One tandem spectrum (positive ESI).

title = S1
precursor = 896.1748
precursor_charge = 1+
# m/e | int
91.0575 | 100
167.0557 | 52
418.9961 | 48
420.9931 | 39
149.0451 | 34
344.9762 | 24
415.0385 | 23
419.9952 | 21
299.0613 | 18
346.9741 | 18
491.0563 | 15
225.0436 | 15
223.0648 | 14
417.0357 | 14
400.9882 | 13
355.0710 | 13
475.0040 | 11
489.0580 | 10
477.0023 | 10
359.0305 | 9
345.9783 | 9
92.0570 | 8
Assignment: Likely siloxane background ion. A better scan would help confirm this. It comes off at 458 s.

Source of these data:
Instrument: Q Exactive
Study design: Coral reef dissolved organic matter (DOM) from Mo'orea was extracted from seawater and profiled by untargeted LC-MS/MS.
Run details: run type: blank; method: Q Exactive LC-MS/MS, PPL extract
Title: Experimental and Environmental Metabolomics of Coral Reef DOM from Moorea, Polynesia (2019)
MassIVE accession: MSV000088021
